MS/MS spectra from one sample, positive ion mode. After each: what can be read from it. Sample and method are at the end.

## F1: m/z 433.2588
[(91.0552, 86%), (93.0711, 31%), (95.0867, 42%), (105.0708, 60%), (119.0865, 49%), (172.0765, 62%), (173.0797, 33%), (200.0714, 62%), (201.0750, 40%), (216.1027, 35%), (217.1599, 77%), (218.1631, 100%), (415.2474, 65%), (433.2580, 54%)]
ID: Best ion formula, uncertain: C25H37O6+. It comes off at 276 s.
Fragment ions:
- 433.2580 C25H37O6+ (precursor)
- 415.2474 C25H35O5+ loss of H2O
- 217.1599 C15H21O+
- 119.0865 C9H11+
- 105.0708 C8H9+
- 95.0867 C7H11+
- 93.0711 C7H9+
- 91.0552 C7H7+

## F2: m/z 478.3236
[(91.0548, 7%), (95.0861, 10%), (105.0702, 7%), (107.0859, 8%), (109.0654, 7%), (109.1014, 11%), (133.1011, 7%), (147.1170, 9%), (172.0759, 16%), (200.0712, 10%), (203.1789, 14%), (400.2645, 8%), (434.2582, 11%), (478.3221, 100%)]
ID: By mass alone: 147.1170 C11H15+, 133.1011 C10H13+, 109.1014 C8H13+, 109.0654 C7H9O+, 107.0859 C8H11+, 105.0702 C8H9+, 95.0861 C7H11+, 91.0548 C7H7+. Commonly read as 91.0548 (benzyl or tropylium), though other structures fit. Formula: undetermined. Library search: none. It comes off at 285 s.

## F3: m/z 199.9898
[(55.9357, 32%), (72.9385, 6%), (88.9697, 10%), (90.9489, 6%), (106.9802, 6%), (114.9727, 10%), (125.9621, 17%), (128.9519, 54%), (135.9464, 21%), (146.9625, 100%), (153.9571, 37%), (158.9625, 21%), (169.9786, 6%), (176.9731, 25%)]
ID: Reads as inorganic or metal-containing ion. It comes off at 265 s.

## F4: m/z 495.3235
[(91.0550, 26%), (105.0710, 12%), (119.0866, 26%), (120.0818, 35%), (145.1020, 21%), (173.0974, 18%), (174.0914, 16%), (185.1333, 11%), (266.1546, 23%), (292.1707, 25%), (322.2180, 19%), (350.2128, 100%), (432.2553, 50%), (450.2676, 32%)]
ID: C30H43N2O4+; most likely C30H39NO4 as [M+NH4]+. No structure assigned. It comes off at 270 s.
Fragment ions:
- 450.2676 C28H36NO4+ loss of C2H7N
- 432.2553 C28H34NO3+ loss of C2H9NO
- 350.2128 C23H28NO2+
- 322.2180 C22H28NO+
- 292.1707 C20H22NO+
- 266.1546 C18H20NO+
- 185.1333 C14H17+
- 174.0914 C11H12NO+
- 173.0974 C12H13O+
- 145.1020 C11H13+
- 120.0818 C8H10N+
- 119.0866 C9H11+
- 105.0710 C8H9+
- 91.0550 C7H7+

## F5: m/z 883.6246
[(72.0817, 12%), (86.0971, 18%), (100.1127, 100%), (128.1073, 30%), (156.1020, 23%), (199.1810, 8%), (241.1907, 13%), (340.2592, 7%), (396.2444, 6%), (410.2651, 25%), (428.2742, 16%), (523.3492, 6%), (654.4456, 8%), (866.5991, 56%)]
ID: Losses from the precursor: NH3 to 866.5991. By mass alone: 100.1127 C6H14N+, 86.0971 C5H12N+, 72.0817 C4H10N+. Commonly read as 86.0971 (leucine or isoleucine immonium), though other structures fit. Formula: undetermined. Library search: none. It comes off at 282 s.

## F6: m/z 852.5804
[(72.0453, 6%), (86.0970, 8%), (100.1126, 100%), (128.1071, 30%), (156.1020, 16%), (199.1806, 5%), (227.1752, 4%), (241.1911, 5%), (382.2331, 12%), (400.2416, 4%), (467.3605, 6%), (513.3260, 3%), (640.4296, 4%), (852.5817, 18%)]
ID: By mass alone: 100.1126 C6H14N+, 86.0970 C5H12N+, 72.0453 C3H6NO+. Formula: undetermined. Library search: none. It comes off at 304 s.

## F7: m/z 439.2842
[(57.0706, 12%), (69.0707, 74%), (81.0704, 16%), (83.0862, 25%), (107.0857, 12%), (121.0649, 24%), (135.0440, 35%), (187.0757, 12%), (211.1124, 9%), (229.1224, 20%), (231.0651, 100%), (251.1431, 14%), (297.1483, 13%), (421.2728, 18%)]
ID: C28H39O4+; most likely C28H38O4 as [M+H]+. No structure assigned. It comes off at 264 s.
Fragment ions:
- 421.2728 C28H37O3+ loss of H2O
- 297.1483 C19H21O3+
- 251.1431 C18H19O+
- 231.0651 C13H11O4+
- 229.1224 C15H17O2+
- 211.1124 C15H15O+
- 187.0757 C12H11O2+
- 135.0440 C8H7O2+
- 121.0649 C8H9O+
- 107.0857 C8H11+
- 83.0862 C6H11+
- 81.0704 C6H9+
- 69.0707 C5H9+
- 57.0706 C4H9+

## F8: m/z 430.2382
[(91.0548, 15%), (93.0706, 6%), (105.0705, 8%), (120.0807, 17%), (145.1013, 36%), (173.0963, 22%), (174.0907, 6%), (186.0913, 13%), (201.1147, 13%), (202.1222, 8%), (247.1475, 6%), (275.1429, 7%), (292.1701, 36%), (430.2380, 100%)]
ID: Best ion formula, uncertain: C28H32NO3+. It comes off at 282 s.
Fragment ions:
- 430.2380 C28H32NO3+ (precursor)
- 292.1701 C20H22NO+
- 275.1429 C20H19O+
- 247.1475 C19H19+
- 202.1222 C13H16NO+
- 201.1147 C13H15NO+•
- 186.0913 C12H12NO+
- 173.0963 C12H13O+
- 145.1013 C11H13+
- 120.0807 C8H10N+
- 105.0705 C8H9+
- 93.0706 C7H9+
- 91.0548 C7H7+

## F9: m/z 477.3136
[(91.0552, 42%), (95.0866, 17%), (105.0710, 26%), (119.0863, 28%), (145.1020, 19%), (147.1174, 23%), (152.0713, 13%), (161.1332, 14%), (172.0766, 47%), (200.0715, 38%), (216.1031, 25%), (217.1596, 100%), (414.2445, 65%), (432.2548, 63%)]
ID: Best ion formula, uncertain: C30H41N2O3+. It comes off at 276 s.
Fragment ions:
- 432.2548 C28H34NO3+ loss of C2H7N
- 414.2445 C28H32NO2+ loss of C2H9NO
- 217.1596 C15H21O+
- 216.1031 C13H14NO2+
- 200.0715 C12H10NO2+
- 172.0766 C11H10NO+
- 161.1332 C12H17+
- 152.0713 C8H10NO2+
- 147.1174 C11H15+
- 145.1020 C11H13+
- 119.0863 C9H11+
- 105.0710 C8H9+
- 95.0866 C7H11+
- 91.0552 C7H7+

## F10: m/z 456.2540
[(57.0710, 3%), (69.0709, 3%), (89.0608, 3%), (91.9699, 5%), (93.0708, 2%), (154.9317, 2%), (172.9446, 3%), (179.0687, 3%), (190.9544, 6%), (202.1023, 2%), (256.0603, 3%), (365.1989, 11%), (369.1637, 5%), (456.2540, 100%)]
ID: By mass alone: 93.0708 C7H9+, 89.0608 C4H9O2+, 69.0709 C5H9+, 57.0710 C4H9+. Commonly read as 89.0608 (polyethylene glycol unit), though other structures fit. Formula: undetermined. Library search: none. It comes off at 296 s.

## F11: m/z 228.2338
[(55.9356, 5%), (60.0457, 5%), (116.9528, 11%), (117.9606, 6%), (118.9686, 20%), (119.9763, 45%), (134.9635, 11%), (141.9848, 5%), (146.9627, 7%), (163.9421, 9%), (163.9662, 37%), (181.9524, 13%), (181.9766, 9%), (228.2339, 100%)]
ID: Reads as inorganic or metal-containing ion. It comes off at 297 s.

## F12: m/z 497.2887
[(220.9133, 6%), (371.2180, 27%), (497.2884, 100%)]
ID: Best ion formula, uncertain: C28H42NaO6+. This ion alone may not settle the call. It comes off at 292 s.
Fragment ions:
- 497.2884 C28H42NaO6+ (precursor)
- 371.2180 C21H32NaO4+

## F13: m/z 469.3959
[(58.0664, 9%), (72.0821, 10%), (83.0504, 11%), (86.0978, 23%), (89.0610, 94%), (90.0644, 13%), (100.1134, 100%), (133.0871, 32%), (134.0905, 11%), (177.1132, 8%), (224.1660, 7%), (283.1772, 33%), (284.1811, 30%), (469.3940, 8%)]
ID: By mass alone: 133.0871 C6H13O3+, 100.1134 C6H14N+, 89.0610 C4H9O2+, 83.0504 C5H7O+. Commonly read as 133.0871 (polyethylene glycol unit), 89.0610 (polyethylene glycol unit), though other structures fit. Formula: undetermined. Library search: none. It comes off at 312 s.

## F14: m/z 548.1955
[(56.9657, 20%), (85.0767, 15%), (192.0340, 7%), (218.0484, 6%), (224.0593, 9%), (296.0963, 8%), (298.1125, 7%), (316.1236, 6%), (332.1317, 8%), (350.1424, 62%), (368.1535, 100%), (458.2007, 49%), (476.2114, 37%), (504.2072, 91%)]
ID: Losses from the precursor: CO2 to 504.2072. By mass alone: 85.0767 C4H9N2+. Formula: undetermined. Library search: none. It comes off at 288 s.

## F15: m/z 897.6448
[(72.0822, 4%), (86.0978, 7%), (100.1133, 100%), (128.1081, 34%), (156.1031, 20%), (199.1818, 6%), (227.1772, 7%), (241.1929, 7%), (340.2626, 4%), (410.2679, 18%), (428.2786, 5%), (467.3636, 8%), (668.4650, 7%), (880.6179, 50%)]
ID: Losses from the precursor: NH3 to 880.6179. By mass alone: 156.1031 C8H14NO2+, 128.1081 C7H14NO+, 100.1133 C6H14N+. Formula: undetermined. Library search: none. It comes off at 312 s.

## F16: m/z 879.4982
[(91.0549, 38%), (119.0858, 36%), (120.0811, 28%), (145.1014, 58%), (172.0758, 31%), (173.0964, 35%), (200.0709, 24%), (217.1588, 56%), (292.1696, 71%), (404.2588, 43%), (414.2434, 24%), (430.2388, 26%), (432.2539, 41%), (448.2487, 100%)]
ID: By mass alone: 145.1014 C11H13+, 120.0811 C8H10N+, 119.0858 C9H11+, 91.0549 C7H7+. Commonly read as 120.0811 (phenylalanine immonium), 91.0549 (benzyl or tropylium), though other structures fit. Formula: undetermined. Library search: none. It comes off at 279 s.

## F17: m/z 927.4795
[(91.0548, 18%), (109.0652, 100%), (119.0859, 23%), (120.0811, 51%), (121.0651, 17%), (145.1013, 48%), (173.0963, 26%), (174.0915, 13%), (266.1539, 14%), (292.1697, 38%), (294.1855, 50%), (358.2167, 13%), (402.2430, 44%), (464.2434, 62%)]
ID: C56H67N2O10+; most likely C28H33NO5 as [2M+H]+. No structure assigned. This ion alone may not settle the call. It comes off at 287 s.
Fragment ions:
- 464.2434 C28H34NO5+
- 402.2430 C27H32NO2+
- 358.2167 C25H28NO+
- 294.1855 C20H24NO+
- 292.1697 C20H22NO+
- 266.1539 C18H20NO+
- 174.0915 C11H12NO+
- 173.0963 C12H13O+
- 145.1013 C11H13+
- 121.0651 C8H9O+
- 120.0811 C8H10N+
- 119.0859 C9H11+
- 109.0652 C7H9O+
- 91.0548 C7H7+

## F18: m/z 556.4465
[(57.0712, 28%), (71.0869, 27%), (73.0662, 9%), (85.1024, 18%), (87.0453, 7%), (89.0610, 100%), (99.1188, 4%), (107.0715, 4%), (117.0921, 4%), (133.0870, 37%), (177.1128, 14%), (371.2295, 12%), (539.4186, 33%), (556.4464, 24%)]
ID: [M+NH4]+ of C28H58O9; probably Octaethylene glycol monododecyl ether, CCCCCCCCCCCCOCCOCCOCCOCCOCCOCCOCCOCCO or a near isomer. It comes off at 301 s.
Fragment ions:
- 556.4464 C28H62NO9+ (precursor)
- 539.4186 C28H59O9+ loss of NH3
- 371.2295 C16H35O9+
- 177.1128 C8H17O4+
- 133.0870 C6H13O3+
- 117.0921 C6H13O2+
- 89.0610 C4H9O2+
- 87.0453 C4H7O2+
- 85.1024 C6H13+
Ranked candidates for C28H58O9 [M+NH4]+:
- 73% Octaethylene glycol monododecyl ether, CCCCCCCCCCCCOCCOCCOCCOCCOCCOCCOCCOCCO
- 27% something else

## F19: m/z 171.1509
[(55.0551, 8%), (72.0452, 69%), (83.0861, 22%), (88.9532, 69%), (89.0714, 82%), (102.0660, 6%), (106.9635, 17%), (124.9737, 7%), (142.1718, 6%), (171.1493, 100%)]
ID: By mass alone: 89.0714 C3H9N2O+, 83.0861 C6H11+, 72.0452 C3H6NO+, 55.0551 C4H7+. Formula: undetermined. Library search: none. It comes off at 308 s.

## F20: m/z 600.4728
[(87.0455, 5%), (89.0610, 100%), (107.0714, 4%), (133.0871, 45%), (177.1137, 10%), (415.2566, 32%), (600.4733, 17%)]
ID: [M+NH4]+ of C30H62O10; probably Polidocanol, CCCCCCCCCCCCOCCOCCOCCOCCOCCOCCOCCOCCOCCO or a near isomer. It comes off at 312 s.
Fragment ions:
- 600.4733 C30H66NO10+ (precursor)
- 415.2566 C18H39O10+
- 177.1137 C8H17O4+
- 133.0871 C6H13O3+
- 107.0714 C4H11O3+
- 89.0610 C4H9O2+
Ranked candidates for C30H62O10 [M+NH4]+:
- 86% Polidocanol, CCCCCCCCCCCCOCCOCCOCCOCCOCCOCCOCCOCCOCCO
- 14% something else

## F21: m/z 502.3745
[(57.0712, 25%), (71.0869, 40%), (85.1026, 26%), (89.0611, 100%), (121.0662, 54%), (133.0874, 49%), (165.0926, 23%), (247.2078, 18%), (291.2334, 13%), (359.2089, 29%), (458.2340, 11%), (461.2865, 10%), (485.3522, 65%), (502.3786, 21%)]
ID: By mass alone: 165.0926 C10H13O2+, 133.0874 C6H13O3+, 121.0662 C8H9O+. Commonly read as 133.0874 (polyethylene glycol unit), though other structures fit. Formula: undetermined. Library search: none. It comes off at 308 s.

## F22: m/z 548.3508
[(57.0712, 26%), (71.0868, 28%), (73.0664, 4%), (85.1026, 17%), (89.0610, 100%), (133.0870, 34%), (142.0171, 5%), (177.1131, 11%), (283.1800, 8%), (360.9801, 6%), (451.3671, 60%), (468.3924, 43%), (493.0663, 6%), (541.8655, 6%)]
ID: By mass alone: 133.0870 C6H13O3+, 89.0610 C4H9O2+. Commonly read as 133.0870 (polyethylene glycol unit), 89.0610 (polyethylene glycol unit), though other structures fit. Formula: undetermined. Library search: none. It comes off at 298 s.

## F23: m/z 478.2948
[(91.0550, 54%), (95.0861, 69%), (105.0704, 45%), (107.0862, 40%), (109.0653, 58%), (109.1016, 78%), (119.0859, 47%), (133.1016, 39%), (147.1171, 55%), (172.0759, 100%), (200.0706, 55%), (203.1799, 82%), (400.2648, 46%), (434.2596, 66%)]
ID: Best ion formula, uncertain: C23H45NO7P+. This spectrum alone may not be enough to confirm it. It comes off at 285 s.
Fragment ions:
- 400.2648 C21H39NO4P+ loss of C2H6O3
- 203.1799 C15H23+
- 200.0706 C12H10NO2+
- 172.0759 C11H10NO+
- 147.1171 C11H15+
- 133.1016 C10H13+
- 119.0859 C9H11+
- 109.1016 C8H13+
- 109.0653 C7H9O+
- 107.0862 C8H11+
- 105.0704 C8H9+
- 95.0861 C7H11+
- 91.0550 C7H7+

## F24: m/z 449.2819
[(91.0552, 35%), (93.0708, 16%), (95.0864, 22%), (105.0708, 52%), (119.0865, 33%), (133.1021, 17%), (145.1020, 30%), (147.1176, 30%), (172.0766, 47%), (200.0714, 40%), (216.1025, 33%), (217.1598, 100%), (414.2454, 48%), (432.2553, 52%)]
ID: Losses from the precursor: NH3 to 432.2553, H2O + NH3 to 414.2454. By mass alone: 147.1176 C11H15+, 145.1020 C11H13+, 133.1021 C10H13+, 119.0865 C9H11+, 105.0708 C8H9+, 95.0864 C7H11+, 93.0708 C7H9+, 91.0552 C7H7+. Commonly read as 91.0552 (benzyl or tropylium), though other structures fit. Formula candidates: C25H41N2O3S+ (97% of fragment height); C28H37N2O3+ (97% of fragment height). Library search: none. It comes off at 277 s.

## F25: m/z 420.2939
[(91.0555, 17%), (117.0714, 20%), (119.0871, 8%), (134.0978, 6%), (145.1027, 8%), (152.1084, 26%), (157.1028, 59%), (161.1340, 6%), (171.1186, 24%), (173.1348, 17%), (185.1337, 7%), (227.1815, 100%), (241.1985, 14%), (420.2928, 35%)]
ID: By mass alone: 161.1340 C12H17+, 152.1084 C9H14NO+, 145.1027 C11H13+, 134.0978 C9H12N+, 91.0555 C7H7+. Commonly read as 91.0555 (benzyl or tropylium), though other structures fit. Formula: undetermined. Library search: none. It comes off at 306 s.

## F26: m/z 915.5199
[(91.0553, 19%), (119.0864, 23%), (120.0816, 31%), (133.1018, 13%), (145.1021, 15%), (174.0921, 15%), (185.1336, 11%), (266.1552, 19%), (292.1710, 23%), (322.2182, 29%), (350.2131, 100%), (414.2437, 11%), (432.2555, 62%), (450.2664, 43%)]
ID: By mass alone: 145.1021 C11H13+, 133.1018 C10H13+, 120.0816 C8H10N+, 119.0864 C9H11+, 91.0553 C7H7+. Commonly read as 120.0816 (phenylalanine immonium), 91.0553 (benzyl or tropylium), though other structures fit. Formula: undetermined. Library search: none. It comes off at 274 s.

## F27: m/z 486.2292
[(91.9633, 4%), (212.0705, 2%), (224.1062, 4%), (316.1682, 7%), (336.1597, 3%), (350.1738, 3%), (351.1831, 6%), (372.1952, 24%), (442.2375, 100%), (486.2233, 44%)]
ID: Formula candidates: C30H32NO5+ (80% of fragment height). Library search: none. It comes off at 300 s.

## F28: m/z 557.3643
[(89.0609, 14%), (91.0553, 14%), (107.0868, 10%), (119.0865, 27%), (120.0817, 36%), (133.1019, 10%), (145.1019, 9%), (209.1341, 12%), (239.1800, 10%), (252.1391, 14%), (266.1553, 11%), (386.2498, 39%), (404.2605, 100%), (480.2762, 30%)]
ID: By mass alone: 145.1019 C11H13+, 133.1019 C10H13+, 120.0817 C8H10N+, 119.0865 C9H11+, 107.0868 C8H11+, 91.0553 C7H7+, 89.0609 C4H9O2+. Commonly read as 120.0817 (phenylalanine immonium), though other structures fit. Formula: undetermined. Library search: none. It comes off at 309 s.

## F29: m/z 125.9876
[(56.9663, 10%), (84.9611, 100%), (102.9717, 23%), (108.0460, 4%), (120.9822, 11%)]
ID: Reads as inorganic or metal-containing ion. It comes off at 265 s.

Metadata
Source: Solanum tuberosum
Instrument: Orbitrap
This injection: extract: methanol with 1% acetic acid; material: tuber skin (periderm)
Accession: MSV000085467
